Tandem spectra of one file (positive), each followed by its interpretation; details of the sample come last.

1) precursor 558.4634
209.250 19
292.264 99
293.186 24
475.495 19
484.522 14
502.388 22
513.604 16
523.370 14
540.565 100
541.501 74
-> Composition C34H60N3O3+; not identified further. This scan alone may not settle the call. It comes off at 40.4 min.

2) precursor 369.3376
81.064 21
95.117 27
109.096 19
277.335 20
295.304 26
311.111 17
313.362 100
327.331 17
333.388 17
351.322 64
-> Ion formula probably C23H45O3+. This scan alone may not settle the call. Much of the strong signal is not assigned to this ion. It comes off at 38.5 min.

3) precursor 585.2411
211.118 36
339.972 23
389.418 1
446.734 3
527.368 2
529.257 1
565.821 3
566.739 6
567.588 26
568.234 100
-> Candidate ion formulas, none certain: C24H41O16+ 0.13. It comes off at 38.5 min.

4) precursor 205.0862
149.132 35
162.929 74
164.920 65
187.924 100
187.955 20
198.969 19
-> Likely inorganic or metal-containing ion. Estimated probability 0.80. It comes off at 37.0 min.

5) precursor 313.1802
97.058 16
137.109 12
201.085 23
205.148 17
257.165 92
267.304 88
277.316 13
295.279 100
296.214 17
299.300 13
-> Composition C20H25O3+; not identified further. This scan alone may not settle the call. Much of the strong signal is not assigned to this ion. It comes off at 33.1 min.

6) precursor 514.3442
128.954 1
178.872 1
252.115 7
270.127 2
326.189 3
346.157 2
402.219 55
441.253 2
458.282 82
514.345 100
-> Candidate ion formulas, none certain: C31H49NO3P+ 0.39. Neutral losses: C4H8 to 458.282. It comes off at 36.2 min.

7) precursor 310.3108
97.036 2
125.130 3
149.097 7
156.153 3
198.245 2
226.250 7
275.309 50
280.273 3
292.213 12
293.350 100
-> Ion formula probably C20H40NO+. Much of the strong signal is not assigned to this ion. It comes off at 31.2 min.

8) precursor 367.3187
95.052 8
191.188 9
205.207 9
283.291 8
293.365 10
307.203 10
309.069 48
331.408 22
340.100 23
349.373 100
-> Ion formula probably C21H44NaO3+. Another ion of the same compound would help confirm this. Much of the strong signal is not assigned to this ion. It comes off at 35.5 min.

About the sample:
Organism or sample type: Homo sapiens
MS platform: LTQ Orbitrap Velos
Study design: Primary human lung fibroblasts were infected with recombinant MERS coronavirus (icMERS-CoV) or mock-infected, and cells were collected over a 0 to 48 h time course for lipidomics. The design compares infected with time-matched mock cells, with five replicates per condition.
Run details: time: 24 h; material: primary lung fibroblasts; method: lipidomics LC-MS/MS, positive mode, HSS T3, LTQ Orbitrap Velos; treatment: icMERS-CoV infection
Dataset: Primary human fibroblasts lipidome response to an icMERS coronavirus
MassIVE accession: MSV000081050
